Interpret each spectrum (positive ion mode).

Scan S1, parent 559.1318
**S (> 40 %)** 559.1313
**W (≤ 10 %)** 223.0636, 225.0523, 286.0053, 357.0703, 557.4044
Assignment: Reads as siloxane background ion. A better scan would help confirm this. Confidence 0.93. It comes off at 8.3 min.

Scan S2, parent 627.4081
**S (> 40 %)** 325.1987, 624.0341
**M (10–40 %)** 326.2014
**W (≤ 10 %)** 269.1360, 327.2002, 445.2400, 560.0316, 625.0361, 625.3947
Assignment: Ion formula probably C32H60NaO10+. A better scan would help confirm this. Confidence 0.77. It comes off at 7.3 min.
Fragment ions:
  327.2002 C14H31O8+

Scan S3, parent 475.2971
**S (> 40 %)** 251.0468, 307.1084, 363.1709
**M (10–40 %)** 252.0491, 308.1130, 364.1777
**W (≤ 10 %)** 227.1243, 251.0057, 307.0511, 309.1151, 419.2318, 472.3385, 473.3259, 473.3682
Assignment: C28H44O4P+; most likely C28H43O4P as [M+H]+. No structure assigned. Class: Organic phosphoric acids and derivatives. Confidence 0.89. It comes off at 7.9 min.
Structure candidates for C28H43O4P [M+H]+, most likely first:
  bis(2,4-ditert-butylphenyl) hydrogen phosphate, CC(C)(C)c1ccc(OP(=O)(O)Oc2ccc(C(C)(C)C)cc2C(C)(C)C)c(C(C)(C)C)c1 (30%)
  bis(2,6-ditert-butylphenyl) hydrogen phosphate, CC(C)(C)c1cccc(C(C)(C)C)c1OP(=O)(O)Oc1c(C(C)(C)C)cccc1C(C)(C)C (7%)
  CC(C)(C)CC(C)(C)c1ccc(OP(=O)(O)Oc2ccc(C(C)(C)CC(C)(C)C)cc2)cc1 (4%)
  bis(3,5-ditert-butylphenyl) hydrogen phosphate, CC(C)(C)c1cc(OP(=O)(O)Oc2cc(C(C)(C)C)cc(C(C)(C)C)c2)cc(C(C)(C)C)c1 (3%)
  none of these (56%)
Fragment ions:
  307.1084 C16H20O4P+
  363.1709 C20H28O4P+
  419.2318 C24H36O4P+

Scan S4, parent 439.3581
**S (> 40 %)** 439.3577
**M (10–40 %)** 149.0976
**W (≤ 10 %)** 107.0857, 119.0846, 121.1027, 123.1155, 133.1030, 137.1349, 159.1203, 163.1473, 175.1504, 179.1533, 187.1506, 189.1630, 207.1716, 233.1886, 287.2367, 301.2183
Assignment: C30H47O2+; most likely C30H46O2 as [M+H]+. No structure assigned. Confidence 0.74. It comes off at 9.0 min.
Fragment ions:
  107.0857 C8H11+
  119.0846 C9H11+
  121.1027 C9H13+
  123.1155 C9H15+
  133.1030 C10H13+
  149.0976 C10H13O+
  163.1473 C12H19+
  175.1504 C13H19+
  187.1506 C14H19+
  189.1630 C14H21+
  233.1886 C16H25O+
  287.2367 C20H31O+
  301.2183 C20H29O2+
  439.3577 C30H47O2+ precursor

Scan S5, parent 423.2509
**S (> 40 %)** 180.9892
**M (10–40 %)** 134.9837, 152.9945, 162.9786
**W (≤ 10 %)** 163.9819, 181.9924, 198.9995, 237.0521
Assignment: Tentatively dibutyl 2-dibutoxyphosphorylbutanedioate, CCCCOC(=O)CC(C(=O)OCCCC)P(=O)(OCCCC)OCCCC (C20H39O7P, [M+H]+). Class: Organic phosphonic acids and derivatives. Confidence 0.64. It comes off at 7.4 min.
Structure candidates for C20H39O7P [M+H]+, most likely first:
  dibutyl 2-dibutoxyphosphorylbutanedioate, CCCCOC(=O)CC(C(=O)OCCCC)P(=O)(OCCCC)OCCCC (64%)
  none of these (36%)
Fragment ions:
  134.9837 C3H4O4P+
  152.9945 C3H6O5P+
  162.9786 C4H4O5P+
  180.9892 C4H6O6P+
  198.9995 C4H8O7P+
  237.0521 C8H14O6P+

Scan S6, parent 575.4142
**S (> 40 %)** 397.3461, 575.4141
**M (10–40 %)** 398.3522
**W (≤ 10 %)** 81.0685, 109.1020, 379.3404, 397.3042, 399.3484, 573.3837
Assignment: C29H60NaO9+; most likely C29H60O9 as [M+Na]+. No structure assigned. Class: Organooxygen compounds. This ion alone may not settle the call. Confidence 0.81. It comes off at 7.5 min.

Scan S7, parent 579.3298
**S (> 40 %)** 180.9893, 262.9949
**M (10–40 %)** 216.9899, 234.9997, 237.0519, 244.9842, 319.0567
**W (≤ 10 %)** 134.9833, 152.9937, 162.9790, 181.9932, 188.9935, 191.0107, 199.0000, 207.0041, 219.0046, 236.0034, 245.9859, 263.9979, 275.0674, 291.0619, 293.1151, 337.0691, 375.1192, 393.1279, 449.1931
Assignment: Ion formula probably C28H52O10P+. Confidence 0.67. It comes off at 8.1 min.
Fragment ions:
  162.9790 C4H4O5P+
  180.9893 C4H6O6P+
  191.0107 C6H8O5P+
  216.9899 C7H6O6P+
  219.0046 C7H8O6P+
  234.9997 C7H8O7P+
  237.0519 C8H14O6P+
  244.9842 C8H6O7P+
  275.0674 C11H16O6P+
  393.1279 C16H26O9P+
  449.1931 C20H34O9P+

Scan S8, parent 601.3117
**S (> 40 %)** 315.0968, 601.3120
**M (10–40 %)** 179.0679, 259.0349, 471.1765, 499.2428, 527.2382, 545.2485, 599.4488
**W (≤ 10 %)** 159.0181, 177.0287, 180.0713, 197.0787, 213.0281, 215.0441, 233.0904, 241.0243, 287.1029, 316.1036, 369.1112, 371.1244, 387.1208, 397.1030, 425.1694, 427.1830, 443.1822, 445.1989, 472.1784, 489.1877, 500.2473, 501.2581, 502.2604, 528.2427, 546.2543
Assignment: C28H51NaO10P+; most likely C28H51O10P as [M+Na]+. No structure assigned. Confidence 0.84. It comes off at 8.1 min.
Fragment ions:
  159.0181 C4H9NaO3P+
  177.0287 C4H11NaO4P+
  179.0679 C8H12NaO3+
  213.0281 C7H11NaO4P+
  215.0441 C7H13NaO4P+
  425.1694 C19H31NaO7P+
  427.1830 C19H33NaO7P+
  443.1822 C19H33NaO8P+
  471.1765 C20H33NaO9P+
  527.2382 C24H41NaO9P+
  545.2485 C24H43NaO10P+
  601.3120 C28H51NaO10P+ precursor

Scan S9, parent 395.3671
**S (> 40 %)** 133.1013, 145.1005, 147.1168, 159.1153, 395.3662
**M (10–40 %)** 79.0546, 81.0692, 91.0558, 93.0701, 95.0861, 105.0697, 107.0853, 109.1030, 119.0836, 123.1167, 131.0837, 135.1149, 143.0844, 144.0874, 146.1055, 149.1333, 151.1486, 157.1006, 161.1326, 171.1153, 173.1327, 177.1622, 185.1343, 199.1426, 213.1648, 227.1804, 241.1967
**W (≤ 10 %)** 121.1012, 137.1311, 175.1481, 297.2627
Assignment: Ion formula probably C29H47+. Class: Steroids and steroid derivatives. Confidence 0.88. It comes off at 7.6 min.
Structure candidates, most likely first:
  Ikshusterol, CCC(CCC(C)C1CCC2C3C(O)C=C4CC(O)CCC4(C)C3CCC12C)C(C)C as [M+H-2H2O]+ (19%)
  Stigmast-4-ene-3,6-diol, CCC(CCC(C)C1CCC2C3CC(O)C4=CC(O)CCC4(C)C3CCC12C)C(C)C as [M+H-2H2O]+ (4%)
  CCC(CCC(C)C1CCC2C3C=CC4=CC=CCC4(C)C3CCC12C)C(C)C as [M+H]+ (4%)
  none of these (73%)
Fragment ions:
  79.0546 C6H7+
  81.0692 C6H9+
  91.0558 C7H7+
  93.0701 C7H9+
  95.0861 C7H11+
  105.0697 C8H9+
  107.0853 C8H11+
  109.1030 C8H13+
  121.1012 C9H13+
  123.1167 C9H15+
  133.1013 C10H13+
  137.1311 C10H17+
  143.0844 C11H11+
  145.1005 C11H13+
  147.1168 C11H15+
  149.1333 C11H17+
  151.1486 C11H19+
  157.1006 C12H13+
  159.1153 C12H15+
  161.1326 C12H17+
  171.1153 C13H15+
  173.1327 C13H17+
  175.1481 C13H19+
  177.1622 C13H21+
  185.1343 C14H17+
  213.1648 C16H21+
  227.1804 C17H23+
  241.1967 C18H25+
  395.3662 C29H47+ precursor

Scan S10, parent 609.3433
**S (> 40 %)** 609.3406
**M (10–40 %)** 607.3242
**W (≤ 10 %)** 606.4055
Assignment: Reads as siloxane background ion. A better scan would help confirm this. Confidence 0.93. It comes off at 9.0 min.

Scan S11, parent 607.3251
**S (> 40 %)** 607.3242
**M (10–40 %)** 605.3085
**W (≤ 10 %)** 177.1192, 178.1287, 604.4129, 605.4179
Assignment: Ion formula probably C34H48NaO8+. A better scan would help confirm this. It comes off at 7.3 min.

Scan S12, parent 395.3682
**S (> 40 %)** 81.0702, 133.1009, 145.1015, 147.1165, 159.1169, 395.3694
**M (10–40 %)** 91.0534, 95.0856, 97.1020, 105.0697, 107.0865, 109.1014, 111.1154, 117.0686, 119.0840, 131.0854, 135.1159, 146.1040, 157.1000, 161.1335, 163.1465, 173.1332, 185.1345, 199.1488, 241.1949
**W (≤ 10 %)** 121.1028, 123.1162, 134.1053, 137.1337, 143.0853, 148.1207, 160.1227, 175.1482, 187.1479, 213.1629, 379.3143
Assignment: Ion formula probably C29H47+. Class: Steroids and steroid derivatives. Confidence 0.88. It comes off at 9.1 min.
Structure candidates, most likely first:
  Ikshusterol, CCC(CCC(C)C1CCC2C3C(O)C=C4CC(O)CCC4(C)C3CCC12C)C(C)C as [M+H-2H2O]+ (19%)
  Stigmast-4-ene-3,6-diol, CCC(CCC(C)C1CCC2C3CC(O)C4=CC(O)CCC4(C)C3CCC12C)C(C)C as [M+H-2H2O]+ (4%)
  CCC(CCC(C)C1CCC2C3C=CC4=CC=CCC4(C)C3CCC12C)C(C)C as [M+H]+ (4%)
  none of these (73%)
Fragment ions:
  81.0702 C6H9+
  91.0534 C7H7+
  95.0856 C7H11+
  97.1020 C7H13+
  105.0697 C8H9+
  107.0865 C8H11+
  109.1014 C8H13+
  111.1154 C8H15+
  117.0686 C9H9+
  119.0840 C9H11+
  121.1028 C9H13+
  123.1162 C9H15+
  131.0854 C10H11+
  133.1009 C10H13+
  135.1159 C10H15+
  137.1337 C10H17+
  143.0853 C11H11+
  145.1015 C11H13+
  147.1165 C11H15+
  157.1000 C12H13+
  159.1169 C12H15+
  161.1335 C12H17+
  163.1465 C12H19+
  173.1332 C13H17+
  175.1482 C13H19+
  185.1345 C14H17+
  187.1479 C14H19+
  199.1488 C15H19+
  213.1629 C16H21+
  241.1949 C18H25+
  395.3694 C29H47+ precursor

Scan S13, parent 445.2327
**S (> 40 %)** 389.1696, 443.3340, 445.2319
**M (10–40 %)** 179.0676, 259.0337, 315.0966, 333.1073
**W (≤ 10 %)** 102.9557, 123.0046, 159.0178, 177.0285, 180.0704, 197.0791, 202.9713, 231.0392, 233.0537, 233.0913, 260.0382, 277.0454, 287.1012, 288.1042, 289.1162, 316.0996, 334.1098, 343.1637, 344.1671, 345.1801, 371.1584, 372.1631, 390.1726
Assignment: Ion formula probably C20H39NaO7P+. Confidence 0.90. It comes off at 7.4 min.
Fragment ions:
  159.0178 C4H9NaO3P+
  177.0285 C4H11NaO4P+
  179.0676 C8H12NaO3+
  202.9713 C4H5NaO6P+
  231.0392 C7H13NaO5P+
  259.0337 C8H13NaO6P+
  277.0454 C8H15NaO7P+
  287.1012 C11H21NaO5P+
  289.1162 C11H23NaO5P+
  315.0966 C12H21NaO6P+
  333.1073 C12H23NaO7P+
  371.1584 C16H29NaO6P+
  389.1696 C16H31NaO7P+
  445.2319 C20H39NaO7P+ precursor

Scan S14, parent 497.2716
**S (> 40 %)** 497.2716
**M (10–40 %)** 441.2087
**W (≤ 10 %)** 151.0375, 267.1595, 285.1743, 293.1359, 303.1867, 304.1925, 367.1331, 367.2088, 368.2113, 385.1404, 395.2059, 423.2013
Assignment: Ion formula probably C28H42NaO4S+. A better scan would help confirm this. Confidence 0.66. It comes off at 7.6 min.
Structure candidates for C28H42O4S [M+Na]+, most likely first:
  Lunacalcipol, C=C1C(=CC=C2CCCC3(C)C(C(C)CC=CS(=O)(=O)C(C)(C)C)=CCC23)CC(O)CC1O (37%)
  none of these (63%)
Fragment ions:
  293.1359 C18H22NaS+
  367.1331 C20H24NaO3S+
  385.1404 C20H26NaO4S+
  423.2013 C24H32NaO3S+
  441.2087 C24H34NaO4S+
  497.2716 C28H42NaO4S+ precursor

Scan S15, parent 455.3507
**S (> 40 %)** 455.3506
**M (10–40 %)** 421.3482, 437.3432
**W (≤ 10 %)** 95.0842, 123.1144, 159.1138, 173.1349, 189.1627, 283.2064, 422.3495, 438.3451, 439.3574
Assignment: Ion formula probably C30H47O3+. It comes off at 7.9 min.

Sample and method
Organism: Homo sapiens
MS platform: maXis
Preparation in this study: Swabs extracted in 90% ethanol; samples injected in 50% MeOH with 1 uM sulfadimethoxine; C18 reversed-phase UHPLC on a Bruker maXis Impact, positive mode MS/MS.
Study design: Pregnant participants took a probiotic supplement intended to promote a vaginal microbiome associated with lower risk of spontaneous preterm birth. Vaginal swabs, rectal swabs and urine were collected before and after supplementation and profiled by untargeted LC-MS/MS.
This injection: material: rectal swab; treatment: before probiotic supplement; method: C18 RP-UHPLC, positive, Bruker maXis Impact; clinical group: pregnant
Data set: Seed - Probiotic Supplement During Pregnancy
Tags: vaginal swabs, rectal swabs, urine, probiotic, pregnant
